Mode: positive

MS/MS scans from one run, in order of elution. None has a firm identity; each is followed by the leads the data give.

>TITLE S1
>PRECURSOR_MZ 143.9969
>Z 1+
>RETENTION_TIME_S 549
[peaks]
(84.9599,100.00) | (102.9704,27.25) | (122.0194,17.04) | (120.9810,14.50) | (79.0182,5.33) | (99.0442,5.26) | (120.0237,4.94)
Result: Reads as inorganic or metal-containing ion.

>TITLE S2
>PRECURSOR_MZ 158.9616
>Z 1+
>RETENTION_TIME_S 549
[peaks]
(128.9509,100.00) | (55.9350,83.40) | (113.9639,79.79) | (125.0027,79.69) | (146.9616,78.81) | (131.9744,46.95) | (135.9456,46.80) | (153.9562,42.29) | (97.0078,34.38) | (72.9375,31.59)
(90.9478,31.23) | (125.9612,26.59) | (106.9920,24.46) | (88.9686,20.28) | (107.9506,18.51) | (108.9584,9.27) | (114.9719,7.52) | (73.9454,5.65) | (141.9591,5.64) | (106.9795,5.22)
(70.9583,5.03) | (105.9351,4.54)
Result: Reads as inorganic or metal-containing ion.

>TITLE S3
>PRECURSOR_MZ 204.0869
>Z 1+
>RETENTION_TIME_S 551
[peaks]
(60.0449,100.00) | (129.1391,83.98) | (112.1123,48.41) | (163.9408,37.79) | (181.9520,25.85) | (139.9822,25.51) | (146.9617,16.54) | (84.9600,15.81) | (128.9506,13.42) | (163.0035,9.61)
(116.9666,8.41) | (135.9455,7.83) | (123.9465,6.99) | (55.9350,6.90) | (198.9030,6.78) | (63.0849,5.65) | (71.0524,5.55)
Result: Tentative composition C8H14NO5+. This spectrum alone may not be enough to confirm it. Some main peaks are unassigned, so the spectrum may be mixed.

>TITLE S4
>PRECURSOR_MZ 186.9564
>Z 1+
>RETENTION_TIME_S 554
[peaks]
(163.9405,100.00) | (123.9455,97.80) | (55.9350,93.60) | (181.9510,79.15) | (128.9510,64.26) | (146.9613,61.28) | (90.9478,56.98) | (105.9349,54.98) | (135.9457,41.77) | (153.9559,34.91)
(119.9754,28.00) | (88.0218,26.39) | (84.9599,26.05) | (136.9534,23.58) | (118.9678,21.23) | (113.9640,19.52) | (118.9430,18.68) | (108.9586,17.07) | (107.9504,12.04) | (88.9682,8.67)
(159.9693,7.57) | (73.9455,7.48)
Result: Reads as inorganic or metal-containing ion.

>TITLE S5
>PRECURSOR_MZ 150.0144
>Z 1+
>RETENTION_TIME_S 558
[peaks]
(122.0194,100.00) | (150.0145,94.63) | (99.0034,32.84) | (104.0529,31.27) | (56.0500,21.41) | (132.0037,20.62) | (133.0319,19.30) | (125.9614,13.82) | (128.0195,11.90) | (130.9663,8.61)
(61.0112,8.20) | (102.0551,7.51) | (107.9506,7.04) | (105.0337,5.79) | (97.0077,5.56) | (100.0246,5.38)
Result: Losses from the precursor: H2O to 132.0037, CO to 122.0194. No confident formula. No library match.

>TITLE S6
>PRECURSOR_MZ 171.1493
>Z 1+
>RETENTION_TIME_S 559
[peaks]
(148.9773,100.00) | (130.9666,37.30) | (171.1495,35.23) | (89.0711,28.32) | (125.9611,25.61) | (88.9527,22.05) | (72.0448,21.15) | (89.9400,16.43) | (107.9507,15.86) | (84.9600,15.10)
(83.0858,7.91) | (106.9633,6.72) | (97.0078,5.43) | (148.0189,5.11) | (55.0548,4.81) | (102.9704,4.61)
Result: Tentative composition C9H19N2O+. Some main peaks are unassigned, so the spectrum may be mixed.

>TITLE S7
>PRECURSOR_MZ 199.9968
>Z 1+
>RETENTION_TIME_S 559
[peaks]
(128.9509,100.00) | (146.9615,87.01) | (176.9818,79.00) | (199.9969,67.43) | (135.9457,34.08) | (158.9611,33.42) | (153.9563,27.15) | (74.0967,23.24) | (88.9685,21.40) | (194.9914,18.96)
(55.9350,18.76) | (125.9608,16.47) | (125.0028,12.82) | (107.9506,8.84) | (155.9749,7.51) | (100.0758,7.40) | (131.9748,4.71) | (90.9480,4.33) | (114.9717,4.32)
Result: Reads as inorganic or metal-containing ion.

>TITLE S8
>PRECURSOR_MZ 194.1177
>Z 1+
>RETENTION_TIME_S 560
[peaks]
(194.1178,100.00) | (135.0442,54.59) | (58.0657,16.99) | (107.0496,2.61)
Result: [M]+ of C11H16NO2; best candidate, uncertain: (4-carboxyphenyl)methyl-trimethylazanium, C[N+](C)(C)Cc1ccc(C(=O)O)cc1.
Annotated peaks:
- 58.0657 C3H8N+ (loss of C8H8O2)
- 107.0496 C7H7O+ (loss of C4H9NO)
- 135.0442 C8H7O2+ (loss of C3H9N)
- 194.1178 precursor
Ranked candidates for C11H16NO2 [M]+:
- (4-carboxyphenyl)methyl-trimethylazanium, C[N+](C)(C)Cc1ccc(C(=O)O)cc1 0.58
- (3-carboxyphenyl)methyl-trimethylazanium, C[N+](C)(C)Cc1cccc(C(=O)O)c1 0.06
- other 0.36

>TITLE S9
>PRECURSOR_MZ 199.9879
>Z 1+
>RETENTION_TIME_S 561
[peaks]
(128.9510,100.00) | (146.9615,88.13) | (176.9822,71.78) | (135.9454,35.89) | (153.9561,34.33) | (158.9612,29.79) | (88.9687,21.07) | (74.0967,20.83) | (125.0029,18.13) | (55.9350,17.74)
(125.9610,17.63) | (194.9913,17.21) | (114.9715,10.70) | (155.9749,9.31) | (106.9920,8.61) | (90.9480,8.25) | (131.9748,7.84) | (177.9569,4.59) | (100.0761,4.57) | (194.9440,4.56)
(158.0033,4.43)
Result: Reads as inorganic or metal-containing ion.

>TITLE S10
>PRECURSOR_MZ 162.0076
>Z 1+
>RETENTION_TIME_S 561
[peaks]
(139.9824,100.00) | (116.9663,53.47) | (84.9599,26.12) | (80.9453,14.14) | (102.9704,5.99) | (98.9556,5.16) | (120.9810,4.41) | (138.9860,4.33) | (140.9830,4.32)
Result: Reads as inorganic or metal-containing ion.

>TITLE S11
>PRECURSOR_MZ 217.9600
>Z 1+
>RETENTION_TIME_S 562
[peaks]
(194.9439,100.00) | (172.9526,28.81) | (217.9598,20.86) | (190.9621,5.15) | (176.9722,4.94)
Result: Reads as inorganic or metal-containing ion. A better scan would help confirm this.

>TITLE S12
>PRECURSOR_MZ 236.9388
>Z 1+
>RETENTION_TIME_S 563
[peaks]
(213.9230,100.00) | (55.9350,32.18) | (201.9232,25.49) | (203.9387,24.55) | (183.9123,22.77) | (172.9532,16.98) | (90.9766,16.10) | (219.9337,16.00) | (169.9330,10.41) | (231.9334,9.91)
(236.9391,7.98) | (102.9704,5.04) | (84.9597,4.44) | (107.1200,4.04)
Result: Reads as inorganic or metal-containing ion.

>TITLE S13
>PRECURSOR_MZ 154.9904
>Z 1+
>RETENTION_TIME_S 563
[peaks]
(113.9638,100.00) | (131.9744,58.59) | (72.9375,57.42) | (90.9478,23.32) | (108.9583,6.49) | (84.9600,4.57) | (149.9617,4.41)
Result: Reads as inorganic or metal-containing ion.

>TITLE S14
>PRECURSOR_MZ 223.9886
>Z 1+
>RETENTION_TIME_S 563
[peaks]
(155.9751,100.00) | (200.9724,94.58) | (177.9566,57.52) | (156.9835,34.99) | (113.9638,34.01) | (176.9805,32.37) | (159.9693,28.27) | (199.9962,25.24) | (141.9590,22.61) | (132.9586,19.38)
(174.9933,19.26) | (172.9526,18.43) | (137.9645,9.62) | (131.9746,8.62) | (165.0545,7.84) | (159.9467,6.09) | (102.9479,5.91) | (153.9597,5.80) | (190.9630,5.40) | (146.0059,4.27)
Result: Reads as inorganic or metal-containing ion.

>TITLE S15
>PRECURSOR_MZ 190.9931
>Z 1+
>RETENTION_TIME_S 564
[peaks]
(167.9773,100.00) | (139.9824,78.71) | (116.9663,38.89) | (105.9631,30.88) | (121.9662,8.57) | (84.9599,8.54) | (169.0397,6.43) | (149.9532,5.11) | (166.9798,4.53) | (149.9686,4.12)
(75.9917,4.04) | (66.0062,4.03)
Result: Reads as inorganic or metal-containing ion.

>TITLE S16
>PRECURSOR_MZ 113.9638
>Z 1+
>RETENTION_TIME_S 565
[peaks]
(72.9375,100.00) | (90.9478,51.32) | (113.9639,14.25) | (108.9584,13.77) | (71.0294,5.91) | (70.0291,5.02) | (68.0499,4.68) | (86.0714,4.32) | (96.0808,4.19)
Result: Reads as iron adduct ion (FeC2H4NO+).

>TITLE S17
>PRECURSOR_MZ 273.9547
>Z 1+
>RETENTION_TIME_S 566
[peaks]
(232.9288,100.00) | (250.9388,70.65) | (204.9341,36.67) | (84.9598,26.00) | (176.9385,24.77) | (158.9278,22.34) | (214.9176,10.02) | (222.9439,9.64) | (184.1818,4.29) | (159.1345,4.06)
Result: Reads as inorganic or metal-containing ion.

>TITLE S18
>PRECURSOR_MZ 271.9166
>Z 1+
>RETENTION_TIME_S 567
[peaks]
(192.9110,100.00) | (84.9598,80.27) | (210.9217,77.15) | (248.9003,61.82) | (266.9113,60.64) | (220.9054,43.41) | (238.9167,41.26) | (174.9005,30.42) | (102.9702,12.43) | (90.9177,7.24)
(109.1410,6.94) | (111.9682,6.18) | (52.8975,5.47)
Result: Reads as inorganic or metal-containing ion.

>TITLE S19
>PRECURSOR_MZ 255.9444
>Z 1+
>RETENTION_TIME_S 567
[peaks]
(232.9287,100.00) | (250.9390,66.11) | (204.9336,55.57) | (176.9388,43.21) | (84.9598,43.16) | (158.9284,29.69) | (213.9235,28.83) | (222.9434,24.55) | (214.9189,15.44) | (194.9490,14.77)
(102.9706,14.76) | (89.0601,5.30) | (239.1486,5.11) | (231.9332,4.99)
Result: Reads as inorganic or metal-containing ion.

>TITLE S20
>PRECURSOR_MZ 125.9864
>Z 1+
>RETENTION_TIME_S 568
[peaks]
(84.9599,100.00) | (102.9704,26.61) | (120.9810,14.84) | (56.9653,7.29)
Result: Reads as calcium adduct ion (CaC3H4NO2+).
